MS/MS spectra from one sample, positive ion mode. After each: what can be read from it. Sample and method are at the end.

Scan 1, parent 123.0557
56.9653 | 4; 70.0130 | 2; 79.0181 | 11 <C5H3O+ (CH4N2 lost)>; 80.0497 | 11 <C5H6N+ (HNCO lost)>; 80.9481 | 2; 81.0531 | 1; 82.9451 | 4; 88.0233 | 6; 96.0445 | 4 <C5H6NO+ (HCN lost)>; 100.0245 | 1; 106.0290 | 1 <C6H4NO+ (NH3 lost)>; 123.0557 | 100 <C6H7N2O+ precursor>
[M+H]+ of C6H6N2O; best candidate, uncertain: Nicotinamide, NC(=O)c1cccnc1. Likely class: Pyridines and derivatives. (p = 0.69). tR 0.3 min.
Ranked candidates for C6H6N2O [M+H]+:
Nicotinamide, NC(=O)c1cccnc1 0.69
something else 0.31

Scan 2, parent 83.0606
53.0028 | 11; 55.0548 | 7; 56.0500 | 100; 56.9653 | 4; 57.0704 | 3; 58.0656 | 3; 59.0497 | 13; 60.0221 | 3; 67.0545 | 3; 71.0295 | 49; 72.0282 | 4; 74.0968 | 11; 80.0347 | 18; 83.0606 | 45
C4H7N2+; most likely C4H6N2 as [M+H]+. No structure assigned. tR 0.9 min.

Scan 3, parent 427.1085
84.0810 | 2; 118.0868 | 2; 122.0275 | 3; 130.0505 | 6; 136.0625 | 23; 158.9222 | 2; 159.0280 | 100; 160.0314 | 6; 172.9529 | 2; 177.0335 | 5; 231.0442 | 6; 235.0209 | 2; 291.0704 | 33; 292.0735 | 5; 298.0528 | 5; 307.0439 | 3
By mass alone: 136.0625 C5H6N5+, 130.0505 C5H8NO3+. No confident formula. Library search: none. tR 0.4 min.

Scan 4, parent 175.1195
60.0561 | 75; 70.0655 | 100 <C4H8N+ (C2H7N3O2 lost)>; 84.0446 | 43 <C4H6NO+ (C2H9N3O lost)>; 86.0061 | 23; 88.0217 | 14; 92.9005 | 15; 105.0008 | 13; 112.0219 | 19; 113.0713 | 11 <C5H9N2O+ (CH6N2O lost)>; 116.0710 | 72 <C5H10NO2+ (CH5N3 lost)>; 125.0030 | 23; 128.9513 | 21; 130.0327 | 77; 130.0981 | 23 <C5H12N3O+ (CH3NO lost)>; 133.9271 | 14; 135.9460 | 12; 146.9619 | 19; 148.0432 | 16; 151.9375 | 46; 158.0926 | 26 <C6H12N3O2+ (NH3 lost)>; 159.0767 | 15; 175.1195 | 98 <C6H15N4O2+ precursor>
[M+H]+ of C6H14N4O2; best candidate, uncertain: Arginine, NC(N)=NCCCC(N)C(=O)O. Likely class: Carboxylic acids and derivatives. (p = 0.50). tR 0.5 min.
Ranked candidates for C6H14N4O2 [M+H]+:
Arginine, NC(N)=NCCCC(N)C(=O)O 0.50
something else 0.50

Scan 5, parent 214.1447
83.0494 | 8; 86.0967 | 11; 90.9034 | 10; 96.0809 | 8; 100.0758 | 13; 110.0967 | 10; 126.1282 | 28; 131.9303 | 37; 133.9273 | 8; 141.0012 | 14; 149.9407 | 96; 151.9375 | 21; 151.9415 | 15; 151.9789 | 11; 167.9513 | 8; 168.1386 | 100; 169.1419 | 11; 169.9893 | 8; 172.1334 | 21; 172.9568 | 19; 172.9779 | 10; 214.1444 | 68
C11H20NO3+; most likely C11H19NO3 as [M+H]+. No structure assigned. Some main peaks are unassigned, so the spectrum may be mixed. tR 3.2 min.

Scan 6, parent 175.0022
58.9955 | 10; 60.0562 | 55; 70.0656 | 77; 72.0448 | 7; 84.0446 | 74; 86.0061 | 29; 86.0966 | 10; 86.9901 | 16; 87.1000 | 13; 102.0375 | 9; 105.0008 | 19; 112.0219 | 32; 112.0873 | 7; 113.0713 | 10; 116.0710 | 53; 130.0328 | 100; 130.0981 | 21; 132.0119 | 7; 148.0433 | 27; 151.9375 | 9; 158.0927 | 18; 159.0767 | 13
No confident formula. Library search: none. tR 0.4 min.

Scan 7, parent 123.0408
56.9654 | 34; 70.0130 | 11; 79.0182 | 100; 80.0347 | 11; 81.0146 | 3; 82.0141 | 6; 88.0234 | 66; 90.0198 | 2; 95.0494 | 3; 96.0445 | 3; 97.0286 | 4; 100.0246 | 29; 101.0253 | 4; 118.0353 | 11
Losses from the precursor: HNCO to 80.0347. No confident formula. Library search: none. tR 0.2 min.

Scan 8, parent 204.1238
55.9349 | 6; 60.0449 | 4; 60.0813 | 16 <C3H10N+ (C6H8O4 lost)>; 84.9600 | 5; 85.0286 | 100 <C4H5O2+ (C5H13NO2 lost)>; 86.0318 | 4; 105.9351 | 9; 112.1123 | 19 <C7H14N+ (C2H4O4 lost)>; 116.0532 | 4; 123.9459 | 8; 126.0555 | 4 <C6H8NO2+ (C3H10O2 lost)>; 128.9513 | 11; 129.1391 | 21; 135.9460 | 5; 139.9827 | 6; 144.1023 | 4; 145.0500 | 18 <C6H9O4+ (C3H9N lost)>; 146.9619 | 10; 163.0031 | 5; 163.9404 | 25; 181.9513 | 19; 204.1236 | 42 <C9H18NO4+ precursor>
Composition C9H18NO4+; not identified further. This scan alone may not settle the call. (p = 0.93). tR 0.8 min.

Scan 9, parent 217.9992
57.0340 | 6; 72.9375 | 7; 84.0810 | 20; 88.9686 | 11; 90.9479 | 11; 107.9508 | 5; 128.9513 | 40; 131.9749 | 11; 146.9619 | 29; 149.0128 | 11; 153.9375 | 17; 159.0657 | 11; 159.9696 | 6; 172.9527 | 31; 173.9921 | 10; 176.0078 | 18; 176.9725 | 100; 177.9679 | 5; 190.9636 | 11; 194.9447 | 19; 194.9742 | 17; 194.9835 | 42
Reads as inorganic or metal-containing ion. (p = 0.80). tR 0.2 min.

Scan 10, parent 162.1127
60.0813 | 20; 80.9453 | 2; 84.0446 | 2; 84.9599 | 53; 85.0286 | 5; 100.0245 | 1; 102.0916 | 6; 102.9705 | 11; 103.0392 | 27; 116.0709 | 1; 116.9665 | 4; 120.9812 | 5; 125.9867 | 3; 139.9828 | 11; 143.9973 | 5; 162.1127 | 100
Composition C7H16NO3+; not identified further. tR 0.6 min.

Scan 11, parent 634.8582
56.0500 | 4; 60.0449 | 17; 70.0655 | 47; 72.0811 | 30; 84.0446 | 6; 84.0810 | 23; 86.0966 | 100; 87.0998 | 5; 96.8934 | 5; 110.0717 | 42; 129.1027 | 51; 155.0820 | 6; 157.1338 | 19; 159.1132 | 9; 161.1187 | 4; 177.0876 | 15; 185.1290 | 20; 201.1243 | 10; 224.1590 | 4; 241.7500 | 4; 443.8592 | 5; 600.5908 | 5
By mass alone: 159.1132 C7H15N2O2+, 157.1338 C8H17N2O+, 155.0820 C7H11N2O2+, 129.1027 C6H13N2O+, 110.0717 C5H8N3+, 86.0966 C5H12N+, 84.0810 C5H10N+, 84.0446 C4H6NO+, 72.0811 C4H10N+, 70.0655 C4H8N+, 60.0449 C2H6NO+. No confident formula. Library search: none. tR 2.6 min.

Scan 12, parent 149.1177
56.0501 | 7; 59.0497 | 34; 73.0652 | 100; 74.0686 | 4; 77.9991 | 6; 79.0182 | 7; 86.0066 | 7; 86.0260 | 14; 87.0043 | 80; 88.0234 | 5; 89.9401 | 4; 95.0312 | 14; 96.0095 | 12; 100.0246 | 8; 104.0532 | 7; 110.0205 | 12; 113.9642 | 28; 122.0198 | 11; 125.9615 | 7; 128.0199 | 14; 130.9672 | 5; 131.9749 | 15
C7H17O3+; most likely C7H16O3 as [M+H]+. No structure assigned. Some main peaks are unassigned, so the spectrum may be mixed. tR 1.7 min.

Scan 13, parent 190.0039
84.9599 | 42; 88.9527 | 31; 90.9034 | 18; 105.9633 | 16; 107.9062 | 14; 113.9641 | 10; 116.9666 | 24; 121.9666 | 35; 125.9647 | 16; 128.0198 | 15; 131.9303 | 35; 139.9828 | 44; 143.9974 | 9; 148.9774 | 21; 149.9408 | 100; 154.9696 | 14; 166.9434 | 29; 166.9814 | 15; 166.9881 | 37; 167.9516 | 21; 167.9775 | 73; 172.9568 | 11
Reads as inorganic or metal-containing ion. (p = 0.80). tR 0.2 min.

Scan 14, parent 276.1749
58.0657 | 22 <C3H8N+ dimethyliminium>; 84.0810 | 20 <C5H10N+ (C15H12 lost)>; 91.0544 | 11 <C7H7+ benzyl/tropylium>; 99.0806 | 5; 105.0702 | 11 <C8H9+ (C12H13N lost)>; 115.0546 | 4 <C9H7+ (C11H15N lost)>; 117.0703 | 10 <C9H9+ (C11H13N lost)>; 141.0915 | 3; 153.0703 | 4 <C12H9+ (C8H13N lost)>; 155.0862 | 5 <C12H11+ (C8H11N lost)>; 170.9579 | 4; 191.0863 | 19 <C15H11+ (C5H11N lost)>; 192.0898 | 3; 205.1019 | 15 <C16H13+ (C4H9N lost)>; 215.0862 | 5; 216.0939 | 28 <C17H12+•>; 217.0972 | 5; 229.1017 | 4; 231.1173 | 33 <C18H15+ (C2H7N lost)>; 232.1207 | 7; 233.1330 | 15 <C18H17+ (C2H5N lost)>; 276.1751 | 100 <C20H22N+ precursor>
[M+H]+ of C20H21N, probably cyclobenzaprine, CN(C)CCC=C1c2ccccc2C=Cc2ccccc21. Likely class: Dibenzocycloheptenes. (p = 0.72). tR 3.6 min.
Ranked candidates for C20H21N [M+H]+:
cyclobenzaprine, CN(C)CCC=C1c2ccccc2C=Cc2ccccc21 0.72
something else 0.28

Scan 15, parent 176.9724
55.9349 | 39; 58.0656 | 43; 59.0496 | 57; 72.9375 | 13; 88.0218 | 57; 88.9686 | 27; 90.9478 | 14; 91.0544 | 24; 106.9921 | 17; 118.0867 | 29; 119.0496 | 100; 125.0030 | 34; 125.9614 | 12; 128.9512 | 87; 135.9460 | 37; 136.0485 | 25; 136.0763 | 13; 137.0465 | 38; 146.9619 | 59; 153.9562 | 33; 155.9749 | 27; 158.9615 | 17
Reads as inorganic or metal-containing ion. (p = 0.80). tR 2.6 min.

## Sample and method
Organism: Mus musculus
Acquired on: Q Exactive
Study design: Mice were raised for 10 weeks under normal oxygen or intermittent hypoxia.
Material: pulmonary artery
Study: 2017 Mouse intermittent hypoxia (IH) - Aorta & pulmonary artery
